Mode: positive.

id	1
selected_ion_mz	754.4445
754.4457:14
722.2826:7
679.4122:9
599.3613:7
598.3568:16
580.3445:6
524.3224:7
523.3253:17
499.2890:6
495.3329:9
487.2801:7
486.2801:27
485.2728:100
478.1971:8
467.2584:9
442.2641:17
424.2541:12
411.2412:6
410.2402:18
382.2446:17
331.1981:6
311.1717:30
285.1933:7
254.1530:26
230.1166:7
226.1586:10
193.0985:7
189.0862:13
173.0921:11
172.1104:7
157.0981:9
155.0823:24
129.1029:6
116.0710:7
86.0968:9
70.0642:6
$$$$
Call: By mass alone: 116.0710 C5H10NO2+, 86.0968 C5H12N+, 70.0642 C4H8N+. No formula scored well. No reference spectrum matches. Eluted at 3.5 min.

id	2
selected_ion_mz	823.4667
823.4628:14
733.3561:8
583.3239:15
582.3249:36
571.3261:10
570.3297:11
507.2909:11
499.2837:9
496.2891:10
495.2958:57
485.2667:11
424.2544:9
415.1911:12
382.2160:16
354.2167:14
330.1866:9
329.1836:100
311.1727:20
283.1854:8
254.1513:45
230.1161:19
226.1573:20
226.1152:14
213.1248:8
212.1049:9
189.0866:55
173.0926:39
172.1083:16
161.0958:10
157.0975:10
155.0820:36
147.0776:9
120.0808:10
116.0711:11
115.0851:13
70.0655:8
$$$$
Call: By mass alone: 116.0711 C5H10NO2+, 70.0655 C4H8N+. No formula scored well. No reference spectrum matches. Eluted at 3.5 min.

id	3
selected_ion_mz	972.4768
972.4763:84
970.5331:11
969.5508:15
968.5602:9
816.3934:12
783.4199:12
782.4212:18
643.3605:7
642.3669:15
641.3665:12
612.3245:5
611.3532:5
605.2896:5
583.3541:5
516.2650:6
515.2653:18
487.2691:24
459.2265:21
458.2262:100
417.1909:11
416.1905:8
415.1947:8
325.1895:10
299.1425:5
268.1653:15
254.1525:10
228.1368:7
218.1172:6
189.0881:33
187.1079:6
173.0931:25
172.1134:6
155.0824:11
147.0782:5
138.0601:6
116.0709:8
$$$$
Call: By mass alone: 172.1134 C12H14N+, 116.0709 C5H10NO2+. No formula scored well. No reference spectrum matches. Eluted at 3.5 min.

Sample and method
Organism: Acinonyx jubatus
MS platform: maXis
This injection: material: feces; extract: 50% methanol; treatment: beef-only diet; method: C18 UHPLC, maXis Q-TOF, positive mode
Study: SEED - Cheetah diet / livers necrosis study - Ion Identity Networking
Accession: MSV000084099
